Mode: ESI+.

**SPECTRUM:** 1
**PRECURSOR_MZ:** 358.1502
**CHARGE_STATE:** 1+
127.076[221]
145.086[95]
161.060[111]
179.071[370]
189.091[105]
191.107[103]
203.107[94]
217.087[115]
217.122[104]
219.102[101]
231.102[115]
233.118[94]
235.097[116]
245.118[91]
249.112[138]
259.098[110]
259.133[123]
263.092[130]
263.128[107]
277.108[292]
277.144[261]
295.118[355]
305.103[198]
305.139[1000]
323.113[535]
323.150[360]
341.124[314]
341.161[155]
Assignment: Likely formula C16H20O8 ([M+NH4]+, ion C16H24NO8+). tR 283 s.
Fragment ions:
341.124: C16H21O8+ (loss of NH3)
323.113: C16H19O7+ (loss of H2O + NH3)
305.103: C16H17O6+ (loss of 2 H2O + NH3)
295.118: C15H19O6+ (loss of CH5NO2)
277.108: C15H17O5+ (loss of CH7NO3)
263.128: C15H19O4+ (loss of CH5NO4)
263.092: C14H15O5+ (loss of C2H9NO3)
259.098: C15H15O4+ (loss of CH9NO4)
249.112: C14H17O4+
245.118: C15H17O3+
235.097: C13H15O4+
233.118: C14H17O3+
231.102: C14H15O3+
219.102: C13H15O3+
217.122: C14H17O2+
217.087: C13H13O3+
203.107: C13H15O2+
191.107: C12H15O2+
189.091: C12H13O2+
179.071: C10H11O3+
161.060: C10H9O2+
145.086: C7H13O3+
127.076: C7H11O2+

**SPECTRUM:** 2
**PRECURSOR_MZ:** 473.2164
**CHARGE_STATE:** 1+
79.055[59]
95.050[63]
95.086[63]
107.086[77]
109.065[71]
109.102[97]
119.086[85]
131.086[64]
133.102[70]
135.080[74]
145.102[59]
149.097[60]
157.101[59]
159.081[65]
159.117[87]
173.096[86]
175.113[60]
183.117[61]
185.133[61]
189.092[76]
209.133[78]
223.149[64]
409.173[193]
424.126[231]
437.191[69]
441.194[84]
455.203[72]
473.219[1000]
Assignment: Fragments with one fitting formula: 159.117 C12H15+, 149.097 C10H13O+, 145.102 C11H13+, 135.080 C9H11O+, 133.102 C10H13+, 131.086 C10H11+, 119.086 C9H11+, 109.102 C8H13+, 109.065 C7H9O+, 107.086 C8H11+, 95.086 C7H11+, 95.050 C6H7O+, 79.055 C6H7+. tR 507 s.

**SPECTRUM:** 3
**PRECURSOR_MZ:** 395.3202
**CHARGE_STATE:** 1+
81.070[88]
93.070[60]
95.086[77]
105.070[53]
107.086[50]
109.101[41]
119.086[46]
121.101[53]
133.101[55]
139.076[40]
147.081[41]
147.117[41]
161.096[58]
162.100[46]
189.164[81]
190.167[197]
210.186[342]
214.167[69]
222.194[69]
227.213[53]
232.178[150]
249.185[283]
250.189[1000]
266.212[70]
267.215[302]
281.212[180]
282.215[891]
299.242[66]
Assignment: Fragments with one fitting formula: 133.101 C10H13+, 121.101 C9H13+, 105.070 C8H9+, 95.086 C7H11+, 93.070 C7H9+, 81.070 C6H9+. tR 647 s.

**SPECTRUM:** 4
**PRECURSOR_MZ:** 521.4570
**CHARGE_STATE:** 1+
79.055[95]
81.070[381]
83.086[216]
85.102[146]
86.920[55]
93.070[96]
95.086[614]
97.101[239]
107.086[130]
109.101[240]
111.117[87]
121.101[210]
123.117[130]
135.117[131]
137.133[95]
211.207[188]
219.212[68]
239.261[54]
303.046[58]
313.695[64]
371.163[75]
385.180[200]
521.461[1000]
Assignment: Ranked ion formulas (unconfirmed): C33H61O4+, score 0.81. Under C33H61O4+: main product ions: 219.212 C16H27+, 211.207 C14H27O+, 137.133 C10H17+, 135.117 C10H15+, 123.117 C9H15+, 121.101 C9H13+, 111.117 C8H15+, 109.101 C8H13+, 107.086 C8H11+, 97.101 C7H13+, 95.086 C7H11+, 93.070 C7H9+, 85.102 C6H13+, 83.086 C6H11+, 81.070 C6H9+, 79.055 C6H7+. tR 718 s.

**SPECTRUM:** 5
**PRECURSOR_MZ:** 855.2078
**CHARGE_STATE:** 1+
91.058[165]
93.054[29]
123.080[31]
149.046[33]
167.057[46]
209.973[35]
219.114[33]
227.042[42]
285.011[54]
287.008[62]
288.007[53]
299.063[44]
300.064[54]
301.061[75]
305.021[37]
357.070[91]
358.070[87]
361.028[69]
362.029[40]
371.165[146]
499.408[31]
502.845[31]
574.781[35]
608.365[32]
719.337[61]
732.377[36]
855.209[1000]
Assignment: Fragments with one fitting formula: 167.057 C6H7N4O2+, 149.046 C6H5N4O+, 123.080 C8H11O+, 93.054 C3H9O3+. tR 720 s.

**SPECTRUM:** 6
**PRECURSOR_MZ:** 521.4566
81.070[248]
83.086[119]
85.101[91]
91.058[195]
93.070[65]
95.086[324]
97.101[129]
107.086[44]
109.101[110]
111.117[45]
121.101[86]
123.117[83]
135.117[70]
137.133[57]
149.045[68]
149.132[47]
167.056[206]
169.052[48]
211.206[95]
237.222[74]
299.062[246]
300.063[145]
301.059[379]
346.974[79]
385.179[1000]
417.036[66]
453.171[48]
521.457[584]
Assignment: Ion formula C33H61O4+; adduct and structure open. A better scan would help confirm this. Some main peaks are unassigned, so the spectrum may be mixed. tR 745 s.

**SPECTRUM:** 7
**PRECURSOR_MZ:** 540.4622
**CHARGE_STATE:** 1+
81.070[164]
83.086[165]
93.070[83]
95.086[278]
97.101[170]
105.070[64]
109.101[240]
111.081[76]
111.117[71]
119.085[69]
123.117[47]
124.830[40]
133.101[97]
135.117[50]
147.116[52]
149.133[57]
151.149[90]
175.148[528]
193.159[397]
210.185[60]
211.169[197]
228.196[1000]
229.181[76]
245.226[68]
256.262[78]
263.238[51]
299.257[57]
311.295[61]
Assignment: Tentative composition C32H62NO5+. tR 771 s.
Fragment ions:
311.295: C20H39O2+
263.238: C18H31O+
245.226: C18H29+
229.181: C13H25O3+
228.196: C13H26NO2+
211.169: C13H23O2+
210.185: C13H24NO+
193.159: C13H21O+
175.148: C13H19+
151.149: C11H19+
149.133: C11H17+
147.116: C11H15+
135.117: C10H15+
133.101: C10H13+
123.117: C9H15+
119.085: C9H11+
111.117: C8H15+
111.081: C7H11O+
109.101: C8H13+
105.070: C8H9+
97.101: C7H13+
95.086: C7H11+
93.070: C7H9+
83.086: C6H11+
81.070: C6H9+

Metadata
Source given for the study: environmental samples
Acquired on: Q Exactive
Sample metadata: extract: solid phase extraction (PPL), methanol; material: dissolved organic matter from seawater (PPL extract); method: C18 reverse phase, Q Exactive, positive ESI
Project: Lab ETNP 2017 and 2018
Keywords: DOM, marine metabolomes
